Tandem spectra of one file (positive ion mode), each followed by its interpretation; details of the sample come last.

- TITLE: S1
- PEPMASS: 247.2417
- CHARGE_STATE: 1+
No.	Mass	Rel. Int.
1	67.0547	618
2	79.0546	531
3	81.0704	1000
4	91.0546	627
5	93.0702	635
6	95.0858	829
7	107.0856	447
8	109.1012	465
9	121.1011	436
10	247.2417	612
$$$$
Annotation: Low-mass fragments fit 121.1011 C9H13+, 109.1012 C8H13+, 107.0856 C8H11+, 95.0858 C7H11+, 93.0702 C7H9+, 91.0546 C7H7+, 81.0704 C6H9+, 79.0546 C6H7+, 67.0547 C5H7+. Often a marker: 91.0546 (benzyl or tropylium); isomers are possible. RT = 0.1 min

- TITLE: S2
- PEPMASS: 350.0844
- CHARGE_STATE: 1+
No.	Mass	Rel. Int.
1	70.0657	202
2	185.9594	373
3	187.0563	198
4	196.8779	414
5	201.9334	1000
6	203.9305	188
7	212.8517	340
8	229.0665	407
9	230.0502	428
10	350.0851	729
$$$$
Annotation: Low-mass fragments fit 70.0657 C4H8N+. Often a marker: 70.0657 (proline immonium); isomers are possible. RT = 0.3 min

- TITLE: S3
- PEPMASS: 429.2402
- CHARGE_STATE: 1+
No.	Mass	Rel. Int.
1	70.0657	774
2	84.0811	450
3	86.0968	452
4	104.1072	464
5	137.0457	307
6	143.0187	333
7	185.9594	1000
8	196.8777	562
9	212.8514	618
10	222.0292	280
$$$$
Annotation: Low-mass fragments fit 104.1072 C5H14NO+, 86.0968 C5H12N+, 84.0811 C5H10N+, 70.0657 C4H8N+. Often a marker: 104.1072 (choline), 84.0811 (lysine or pipecolate immonium), 70.0657 (proline immonium); isomers are possible. RT = 0.3 min

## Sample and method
Organism: Mus musculus
Mass spectrometer: Q Exactive Plus
Sample metadata: time: 17 days after infection; material: liver; strain: C3H/HeJ; health: acute Chagas disease; treatment: infected, carnitine; method: C8 column, positive mode, Q Exactive Plus
Data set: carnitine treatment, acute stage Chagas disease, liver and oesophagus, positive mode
